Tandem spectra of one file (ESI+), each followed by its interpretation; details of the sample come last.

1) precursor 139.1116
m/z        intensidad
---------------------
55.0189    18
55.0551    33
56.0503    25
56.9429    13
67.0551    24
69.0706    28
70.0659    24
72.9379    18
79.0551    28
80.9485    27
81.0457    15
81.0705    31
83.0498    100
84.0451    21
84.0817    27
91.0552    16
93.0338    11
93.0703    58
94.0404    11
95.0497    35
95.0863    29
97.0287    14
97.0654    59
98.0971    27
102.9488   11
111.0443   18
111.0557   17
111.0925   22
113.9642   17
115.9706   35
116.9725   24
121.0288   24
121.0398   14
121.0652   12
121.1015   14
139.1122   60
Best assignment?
Neutral losses: H2O to 121.1015, C3H6 to 97.0654, C2H6O to 93.0703, C4H8 to 83.0498. By mass alone: 121.1015 C9H13+, 111.0925 C6H11N2+, 98.0971 C6H12N+, 97.0654 C6H9O+, 95.0863 C7H11+, 95.0497 C6H7O+, 93.0703 C7H9+, 84.0817 C5H10N+, 83.0498 C5H7O+, 81.0705 C6H9+, 81.0457 C4H5N2+, 79.0551 C6H7+, 70.0659 C4H8N+, 69.0706 C5H9+, 67.0551 C5H7+, 55.0551 C4H7+. Often a marker: 84.0817 (lysine or pipecolate immonium), 70.0659 (proline immonium); isomers are possible. Eluted at 0.2 min.

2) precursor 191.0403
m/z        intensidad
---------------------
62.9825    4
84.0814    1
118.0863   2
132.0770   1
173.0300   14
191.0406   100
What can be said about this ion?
Neutral losses: H2O to 173.0300. Eluted at 0.3 min.

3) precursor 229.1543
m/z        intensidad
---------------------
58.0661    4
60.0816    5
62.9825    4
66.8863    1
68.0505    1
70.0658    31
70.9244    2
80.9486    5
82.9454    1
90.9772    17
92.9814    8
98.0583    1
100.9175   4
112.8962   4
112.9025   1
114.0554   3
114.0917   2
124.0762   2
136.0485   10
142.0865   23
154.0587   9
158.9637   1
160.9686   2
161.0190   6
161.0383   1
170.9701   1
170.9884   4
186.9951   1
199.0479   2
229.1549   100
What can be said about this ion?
Ion formula probably C11H21N2O3+. Eluted at 0.3 min.

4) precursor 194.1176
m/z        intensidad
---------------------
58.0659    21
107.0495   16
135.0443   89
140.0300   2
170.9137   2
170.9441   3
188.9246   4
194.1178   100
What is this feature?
Ion C11H16NO2+, likely [M]+ of C11H16NO2; structure open. Eluted at 0.5 min.
Peak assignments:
- 194.1178 = precursor
- 135.0443 = C8H7O2+ (loss of C3H9N)
- 107.0495 = C7H7O+ (loss of C4H9NO)
- 58.0659 = C3H8N+
Possible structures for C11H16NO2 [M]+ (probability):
- (4-carboxyphenyl)methyl-trimethylazanium, C[N+](C)(C)Cc1ccc(C(=O)O)cc1, p=0.57
- (3-carboxyphenyl)methyl-trimethylazanium, C[N+](C)(C)Cc1cccc(C(=O)O)c1, p=0.06
- other, p=0.37

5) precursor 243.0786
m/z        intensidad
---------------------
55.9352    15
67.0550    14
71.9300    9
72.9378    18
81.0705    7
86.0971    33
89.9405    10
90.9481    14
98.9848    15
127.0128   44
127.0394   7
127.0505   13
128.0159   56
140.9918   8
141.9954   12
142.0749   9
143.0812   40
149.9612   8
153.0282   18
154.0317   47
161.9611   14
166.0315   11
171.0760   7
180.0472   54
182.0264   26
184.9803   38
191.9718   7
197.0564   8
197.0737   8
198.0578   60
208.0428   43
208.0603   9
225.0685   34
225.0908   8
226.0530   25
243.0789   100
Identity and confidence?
Reads as iron adduct ion (FeC9H19N2O2+). Eluted at 0.5 min.

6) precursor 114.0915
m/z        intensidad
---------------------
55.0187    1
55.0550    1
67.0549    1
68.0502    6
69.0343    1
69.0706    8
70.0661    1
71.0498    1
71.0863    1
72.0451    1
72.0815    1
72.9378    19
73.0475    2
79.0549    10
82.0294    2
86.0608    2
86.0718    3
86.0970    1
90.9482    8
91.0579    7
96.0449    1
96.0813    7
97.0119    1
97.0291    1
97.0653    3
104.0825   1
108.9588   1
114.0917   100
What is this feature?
Ion C6H12NO+, likely [M+H]+ of C6H11NO; structure open. Eluted at 0.5 min.

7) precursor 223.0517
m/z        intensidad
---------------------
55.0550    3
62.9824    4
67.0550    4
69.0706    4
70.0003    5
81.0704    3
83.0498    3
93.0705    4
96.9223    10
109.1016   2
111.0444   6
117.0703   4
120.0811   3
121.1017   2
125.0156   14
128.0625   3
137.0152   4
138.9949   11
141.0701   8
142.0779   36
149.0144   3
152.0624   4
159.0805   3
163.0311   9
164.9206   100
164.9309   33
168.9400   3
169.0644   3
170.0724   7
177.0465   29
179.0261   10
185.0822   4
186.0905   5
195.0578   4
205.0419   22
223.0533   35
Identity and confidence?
Ion C12H12ClO2+, likely [M+H]+ of C12H11ClO2; structure open. Eluted at 0.5 min.

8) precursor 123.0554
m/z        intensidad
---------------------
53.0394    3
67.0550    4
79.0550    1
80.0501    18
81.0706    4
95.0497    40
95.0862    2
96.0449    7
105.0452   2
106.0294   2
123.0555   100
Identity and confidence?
Ion formula C6H7N2O+; adduct and structure open. Eluted at 0.5 min.

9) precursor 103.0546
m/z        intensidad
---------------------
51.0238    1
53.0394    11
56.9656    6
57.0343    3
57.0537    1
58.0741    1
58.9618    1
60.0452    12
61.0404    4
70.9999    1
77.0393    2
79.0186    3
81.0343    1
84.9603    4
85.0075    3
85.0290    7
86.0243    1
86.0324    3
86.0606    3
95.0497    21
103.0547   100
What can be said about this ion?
Ion formula C8H7+; adduct and structure open. Eluted at 0.6 min.

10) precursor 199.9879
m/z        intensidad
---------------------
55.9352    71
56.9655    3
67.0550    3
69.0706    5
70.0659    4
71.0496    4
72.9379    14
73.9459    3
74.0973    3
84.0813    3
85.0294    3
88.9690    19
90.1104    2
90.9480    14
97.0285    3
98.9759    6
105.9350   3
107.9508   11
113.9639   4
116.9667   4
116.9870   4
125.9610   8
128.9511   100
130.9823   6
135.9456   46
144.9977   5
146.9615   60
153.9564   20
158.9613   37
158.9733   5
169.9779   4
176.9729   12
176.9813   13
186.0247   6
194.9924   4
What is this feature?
Likely inorganic or metal-containing ion. Eluted at 0.6 min.

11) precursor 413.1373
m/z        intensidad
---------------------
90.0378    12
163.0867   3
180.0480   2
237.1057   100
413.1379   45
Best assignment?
Ion C18H25N2O7S+, likely [M+H]+ of C18H24N2O7S; structure open. Eluted at 0.6 min.
Peak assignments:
- 413.1379 = precursor
- 237.1057 = C12H17N2OS+
- 90.0378 = C3H8NS+
Possible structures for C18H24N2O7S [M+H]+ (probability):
- Cc1cc(OC2OC(C(=O)O)C(O)C(O)C2O)cc(C)c1NC1=NCCCS1, p=0.28
- Cc1ccc(OC2OC(C(=O)O)C(O)C(O)C2O)c(C)c1NC1=NCCCS1, p=0.26
- other, p=0.46

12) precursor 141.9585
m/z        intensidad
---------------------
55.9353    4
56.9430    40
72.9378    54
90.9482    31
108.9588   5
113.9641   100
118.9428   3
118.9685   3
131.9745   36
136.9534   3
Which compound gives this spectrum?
Likely inorganic or metal-containing ion. Eluted at 0.6 min.

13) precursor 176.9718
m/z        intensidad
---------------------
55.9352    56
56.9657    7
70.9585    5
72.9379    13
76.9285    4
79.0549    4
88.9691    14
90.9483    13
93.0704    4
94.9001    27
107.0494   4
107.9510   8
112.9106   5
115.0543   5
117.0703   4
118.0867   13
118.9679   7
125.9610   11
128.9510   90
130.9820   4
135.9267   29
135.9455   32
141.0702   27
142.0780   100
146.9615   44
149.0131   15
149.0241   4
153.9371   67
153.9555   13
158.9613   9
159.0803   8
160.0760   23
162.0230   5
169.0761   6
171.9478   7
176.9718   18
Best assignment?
Likely inorganic or metal-containing ion. Eluted at 0.6 min.

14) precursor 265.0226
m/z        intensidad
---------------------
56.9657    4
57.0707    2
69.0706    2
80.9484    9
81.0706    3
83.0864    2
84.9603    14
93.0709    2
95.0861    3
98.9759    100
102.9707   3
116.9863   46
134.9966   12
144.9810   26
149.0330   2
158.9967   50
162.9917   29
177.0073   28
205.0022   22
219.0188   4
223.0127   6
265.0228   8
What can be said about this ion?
Reads as calcium adduct ion (CaC7H13O8+). Eluted at 0.6 min.

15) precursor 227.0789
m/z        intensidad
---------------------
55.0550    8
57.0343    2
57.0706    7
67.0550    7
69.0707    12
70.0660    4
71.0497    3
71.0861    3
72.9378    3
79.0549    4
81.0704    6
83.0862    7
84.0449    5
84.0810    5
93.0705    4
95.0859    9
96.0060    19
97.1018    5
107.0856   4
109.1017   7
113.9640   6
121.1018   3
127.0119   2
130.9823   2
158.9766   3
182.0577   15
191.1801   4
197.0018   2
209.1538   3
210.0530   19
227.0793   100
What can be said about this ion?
[M+Na]+ of C11H12N2O2, probably Tryptophan, NC(Cc1c[nH]c2ccccc12)C(=O)O. Eluted at 0.6 min.
Peak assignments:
- 227.0793 = precursor
- 210.0530 = C11H9NNaO2+ (loss of NH3)
- 182.0577 = C10H9NNaO+ (loss of CH3NO)
- 107.0856 = C8H11+
- 96.0060 = C2H3NNaO2+
- 95.0859 = C7H11+
- 93.0705 = C7H9+
- 84.0810 = C5H10N+
- 84.0449 = C4H6NO+
- 81.0704 = C6H9+
- 79.0549 = C6H7+
- 71.0497 = C4H7O+
- 70.0660 = C4H8N+
- 69.0707 = C5H9+
- 67.0550 = C5H7+
- 57.0706 = C4H9+
- 57.0343 = C3H5O+
- 55.0550 = C4H7+
Possible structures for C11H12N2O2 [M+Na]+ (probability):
- Tryptophan, NC(Cc1c[nH]c2ccccc12)C(=O)O, p=0.75
- other, p=0.25

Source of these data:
Organism: Mus musculus
Instrument: Q Exactive Plus
Study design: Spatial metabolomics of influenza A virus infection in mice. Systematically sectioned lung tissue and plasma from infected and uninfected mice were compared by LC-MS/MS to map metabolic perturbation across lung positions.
Health: influenza
Extract: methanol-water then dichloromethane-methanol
Treatment: influenza A virus infection
Method: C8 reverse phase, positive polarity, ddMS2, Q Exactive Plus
Material: plasma
Latitude and longitude as deposited: 35.19 N, 97.44 W
Study: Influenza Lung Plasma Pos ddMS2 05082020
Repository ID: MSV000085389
